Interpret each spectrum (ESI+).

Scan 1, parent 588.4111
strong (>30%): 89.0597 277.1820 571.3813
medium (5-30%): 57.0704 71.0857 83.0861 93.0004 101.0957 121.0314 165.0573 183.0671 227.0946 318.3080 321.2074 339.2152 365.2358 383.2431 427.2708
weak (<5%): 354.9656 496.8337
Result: C28H62NO9S+; most likely C28H58O9S as [M+NH4]+. No structure assigned. RT = 19.8 min

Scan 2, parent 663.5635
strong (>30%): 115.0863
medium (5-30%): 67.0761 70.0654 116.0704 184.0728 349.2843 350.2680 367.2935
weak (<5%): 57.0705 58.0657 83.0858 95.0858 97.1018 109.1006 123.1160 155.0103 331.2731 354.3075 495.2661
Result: [M+H]+ of C40H74N2O5; a weak lead is CCCCCCC=CC(CCCCCCC(=O)NC(CCCN)C(=O)O)OC(=O)CCCCCCCC=CCCCCCCCCC or something close to it. (p = 0.52). RT = 19.9 min.
Candidates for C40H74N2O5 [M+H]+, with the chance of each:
- CCCCCCC=CC(CCCCCCC(=O)NC(CCCN)C(=O)O)OC(=O)CCCCCCCC=CCCCCCCCCC: 0.41
- CCCC=CCC=CCCCCCCCC(=O)OC(CCCCCCCCCC)CCCCCCCC(=O)NC(CCCN)C(=O)O: 0.03
- CCCCCCC=CCC=CCCCCCCCCCC(=O)OC(CCCCCC)CCCCCCC(=O)NC(CCCN)C(=O)O: 0.03
- none of these: 0.53
Peak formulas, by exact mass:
- 58.0657: C3H8N+
- 70.0654: C4H8N+
- 115.0863: C5H11N2O+
- 116.0704: C5H10NO2+
- 331.2731: C21H35N2O+
- 349.2843: C21H37N2O2+
- 350.2680: C21H36NO3+
- 367.2935: C21H39N2O3+

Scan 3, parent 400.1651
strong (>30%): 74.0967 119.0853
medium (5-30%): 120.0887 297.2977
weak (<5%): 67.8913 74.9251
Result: Low-mass fragments fit 119.0853 C9H11+, 74.0967 C4H12N+. RT = 19.8 min

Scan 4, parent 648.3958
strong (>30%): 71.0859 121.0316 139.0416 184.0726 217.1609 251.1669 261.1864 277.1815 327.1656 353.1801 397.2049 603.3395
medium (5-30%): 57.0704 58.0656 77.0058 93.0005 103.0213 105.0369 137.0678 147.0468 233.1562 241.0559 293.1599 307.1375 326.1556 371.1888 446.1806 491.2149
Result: Losses from the precursor: C2H7N to 603.3395. Low-mass fragments fit 71.0859 C5H11+. RT = 19.6 min

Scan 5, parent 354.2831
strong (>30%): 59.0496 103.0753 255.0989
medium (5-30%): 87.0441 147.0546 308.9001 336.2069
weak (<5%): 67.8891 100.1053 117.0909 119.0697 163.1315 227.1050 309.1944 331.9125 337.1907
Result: C17H40NO6+; most likely C17H36O6 as [M+NH4]+. No structure assigned. Likely class: Organooxygen compounds. A better scan would help confirm this. (p = 0.88). RT = 19.9 min.
Candidates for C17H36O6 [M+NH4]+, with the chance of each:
- CCCCOCCOCCOCOCCOCCOCCCC: 0.38
- none of these: 0.62
Peak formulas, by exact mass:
- 59.0496: C3H7O+
- 87.0441: C4H7O2+
- 103.0753: C5H11O2+

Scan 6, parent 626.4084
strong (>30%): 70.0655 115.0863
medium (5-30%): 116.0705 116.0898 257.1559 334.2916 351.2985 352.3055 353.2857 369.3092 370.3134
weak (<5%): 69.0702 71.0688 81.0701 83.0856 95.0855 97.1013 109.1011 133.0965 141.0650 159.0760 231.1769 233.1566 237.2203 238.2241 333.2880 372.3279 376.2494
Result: Ion formula probably C31H56N5O8+. (p = 0.59). RT = 20.0 min.
Peak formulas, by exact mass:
- 70.0655: C4H8N+
- 115.0863: C5H11N2O+
- 116.0705: C5H10NO2+
- 237.2203: C16H29O+
- 352.3055: C19H38N5O+

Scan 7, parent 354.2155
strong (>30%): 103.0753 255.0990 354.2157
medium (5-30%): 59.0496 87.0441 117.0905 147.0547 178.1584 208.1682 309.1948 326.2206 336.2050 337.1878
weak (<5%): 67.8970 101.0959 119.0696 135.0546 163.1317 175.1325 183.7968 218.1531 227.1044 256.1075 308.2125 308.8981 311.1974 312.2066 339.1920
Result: C21H28N3O2+; most likely C21H27N3O2 as [M+H]+. No structure assigned. (p = 0.80). RT = 20.0 min.
Peak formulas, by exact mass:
- 59.0496: C3H7O+
- 87.0441: C4H7O2+
- 103.0753: C5H11O2+
- 117.0905: C6H13O2+
- 147.0547: C8H7N2O+
- 178.1584: C12H20N+
- 208.1682: C13H22NO+
- 218.1531: C14H20NO+
- 255.0990: C14H13N3O2+•
- 309.1948: C20H25N2O+
- 354.2157: C21H28N3O2+ precursor

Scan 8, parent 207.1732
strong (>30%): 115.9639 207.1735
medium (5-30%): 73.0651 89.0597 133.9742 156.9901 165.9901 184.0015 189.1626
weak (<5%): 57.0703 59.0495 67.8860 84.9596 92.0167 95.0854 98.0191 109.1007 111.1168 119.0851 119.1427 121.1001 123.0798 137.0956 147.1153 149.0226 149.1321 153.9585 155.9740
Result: Ion formula probably C14H23O+. The call may need more than this one scan. RT = 19.8 min

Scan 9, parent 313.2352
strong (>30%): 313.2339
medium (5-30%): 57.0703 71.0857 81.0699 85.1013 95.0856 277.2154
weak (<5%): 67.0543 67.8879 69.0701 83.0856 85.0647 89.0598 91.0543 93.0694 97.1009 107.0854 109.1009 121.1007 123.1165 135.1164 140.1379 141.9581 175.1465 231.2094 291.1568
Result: Losses from the precursor: 2 H2O to 277.2154. Tentative formulas, best first: C18H33O4+ (85% of fragment height). Top candidate: [M+H]+ of C18H32O4. If C18H33O4+: peaks explained: 277.2154 C18H29O2+, 231.2094 C17H27+, 135.1164 C10H15+, 123.1165 C9H15+, 121.1007 C9H13+, 109.1009 C8H13+, 107.0854 C8H11+, 97.1009 C7H13+, 95.0856 C7H11+, 93.0694 C7H9+, 91.0543 C7H7+, 85.1013 C6H13+, 85.0647 C5H9O+, 83.0856 C6H11+, 81.0699 C6H9+, 71.0857 C5H11+, 69.0701 C5H9+, 67.0543 C5H7+, 57.0703 C4H9+. RT = 20.0 min

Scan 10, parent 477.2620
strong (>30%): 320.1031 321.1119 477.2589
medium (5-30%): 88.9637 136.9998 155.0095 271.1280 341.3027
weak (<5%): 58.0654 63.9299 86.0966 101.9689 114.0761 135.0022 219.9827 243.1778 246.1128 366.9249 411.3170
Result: Low-mass fragments fit 86.0966 C5H12N+, 58.0654 C3H8N+. RT = 19.9 min

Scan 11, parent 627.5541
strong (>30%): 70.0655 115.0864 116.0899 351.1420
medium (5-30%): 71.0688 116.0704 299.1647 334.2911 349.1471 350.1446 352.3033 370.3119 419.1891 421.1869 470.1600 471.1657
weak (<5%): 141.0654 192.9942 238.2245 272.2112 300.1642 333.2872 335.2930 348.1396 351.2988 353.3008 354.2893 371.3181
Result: Ion formula probably C37H73N2O5+. What was isolated is the M+2 isotope of that ion. RT = 19.6 min

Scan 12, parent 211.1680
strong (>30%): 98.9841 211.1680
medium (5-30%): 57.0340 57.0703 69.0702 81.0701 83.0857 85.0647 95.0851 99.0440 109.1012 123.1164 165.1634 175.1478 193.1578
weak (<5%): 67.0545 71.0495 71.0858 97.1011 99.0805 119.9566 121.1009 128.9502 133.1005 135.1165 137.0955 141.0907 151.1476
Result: C13H23O2+; most likely C13H22O2 as [M+H]+. No structure assigned. Much of the strong signal is not assigned to this ion. RT = 19.7 min

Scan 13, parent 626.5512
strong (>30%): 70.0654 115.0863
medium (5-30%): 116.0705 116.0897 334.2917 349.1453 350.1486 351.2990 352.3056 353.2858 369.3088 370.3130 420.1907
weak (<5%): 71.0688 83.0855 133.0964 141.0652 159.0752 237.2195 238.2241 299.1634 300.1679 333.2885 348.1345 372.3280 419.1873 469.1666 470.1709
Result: [M+H]+ of C37H72N2O5; a weak lead is CCCCCCCCCCCCCCCC(=O)OC(CCCCCCCCCCCCC)CC(=O)NC(CCCN)C(=O)O or something close to it. Likely class: Carboxylic acids and derivatives. What was isolated is the M+1 isotope of that ion. (p = 0.52). RT = 19.6 min

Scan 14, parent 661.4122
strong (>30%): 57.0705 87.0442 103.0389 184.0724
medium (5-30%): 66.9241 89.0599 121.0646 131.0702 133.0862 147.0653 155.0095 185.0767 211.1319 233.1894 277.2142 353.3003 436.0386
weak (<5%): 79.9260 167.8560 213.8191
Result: Low-mass fragments fit 147.0653 C6H11O4+, 131.0702 C6H11O3+, 121.0646 C8H9O+, 103.0389 C4H7O3+, 89.0599 C4H9O2+, 87.0442 C4H7O2+. Possible markers: 89.0599 (polyethylene glycol unit). RT = 20.2 min

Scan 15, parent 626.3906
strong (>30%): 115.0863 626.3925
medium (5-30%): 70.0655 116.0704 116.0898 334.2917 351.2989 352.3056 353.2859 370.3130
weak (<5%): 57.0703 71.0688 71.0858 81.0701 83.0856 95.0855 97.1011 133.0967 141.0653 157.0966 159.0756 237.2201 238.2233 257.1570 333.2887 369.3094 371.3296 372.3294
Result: Low-mass fragments fit 116.0704 C5H10NO2+, 115.0863 C5H11N2O+, 70.0655 C4H8N+. Possible markers: 70.0655 (proline immonium). RT = 20.1 min

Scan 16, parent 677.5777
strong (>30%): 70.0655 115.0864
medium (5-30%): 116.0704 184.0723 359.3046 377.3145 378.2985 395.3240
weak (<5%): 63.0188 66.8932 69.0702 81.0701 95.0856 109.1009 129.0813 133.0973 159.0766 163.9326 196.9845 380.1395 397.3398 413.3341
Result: [M+H]+ of C41H76N2O5; a weak lead is CCCC=CCC=CCCCCCCCC(=O)OC(CCCCCCCCCCC)CCCCCCCC(=O)NC(CCCN)C(=O)O or something close to it. (p = 0.53). RT = 20.3 min.
Peak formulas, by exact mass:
- 70.0655: C4H8N+
- 115.0864: C5H11N2O+
- 116.0704: C5H10NO2+
- 184.0723: C9H12O4+•
- 359.3046: C23H39N2O+
- 377.3145: C23H41N2O2+
- 378.2985: C23H40NO3+

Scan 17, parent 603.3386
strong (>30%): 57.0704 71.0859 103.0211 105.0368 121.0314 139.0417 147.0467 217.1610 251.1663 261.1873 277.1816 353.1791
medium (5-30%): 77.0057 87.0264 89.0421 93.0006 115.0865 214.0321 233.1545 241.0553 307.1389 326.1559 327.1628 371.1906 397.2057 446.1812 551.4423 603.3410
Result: Low-mass fragments fit 115.0865 C5H11N2O+, 71.0859 C5H11+. RT = 19.6 min

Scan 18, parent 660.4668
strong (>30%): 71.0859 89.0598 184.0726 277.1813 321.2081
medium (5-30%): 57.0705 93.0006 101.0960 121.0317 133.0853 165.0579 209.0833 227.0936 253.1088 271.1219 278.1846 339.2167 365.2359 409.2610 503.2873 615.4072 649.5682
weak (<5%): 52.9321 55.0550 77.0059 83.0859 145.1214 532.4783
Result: Low-mass fragments fit 133.0853 C6H13O3+, 101.0960 C6H13O+, 89.0598 C4H9O2+. Possible markers: 89.0598 (polyethylene glycol unit). RT = 19.6 min

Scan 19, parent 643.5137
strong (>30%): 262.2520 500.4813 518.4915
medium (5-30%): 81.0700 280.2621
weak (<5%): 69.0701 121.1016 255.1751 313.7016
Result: [M+H]+ of C36H71N2O5P; a weak lead is CCCCCCCCCC=CCCC=CC(O)C(COP(=O)(O)CCN)NC(=O)CCCCCCCCCCCCCCC or something close to it. Likely class: Sphingolipids. (p = 0.52). RT = 19.7 min.
Candidates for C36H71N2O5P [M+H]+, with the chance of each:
- CCCCCCCCCC=CCCC=CC(O)C(COP(=O)(O)CCN)NC(=O)CCCCCCCCCCCCCCC: 0.31
- none of these: 0.69
Peak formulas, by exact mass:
- 69.0701: C5H9+
- 81.0700: C6H9+
- 121.1016: C9H13+
- 262.2520: C18H32N+
- 280.2621: C18H34NO+
- 500.4813: C34H62NO+
- 518.4915: C34H64NO2+

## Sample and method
Sample origin: Polaribacter porphyrae
Instrument: Q Exactive Plus
Preparation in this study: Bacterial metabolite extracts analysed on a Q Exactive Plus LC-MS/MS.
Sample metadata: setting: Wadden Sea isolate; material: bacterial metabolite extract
Data set: microbeMASST submission MPI Bremen
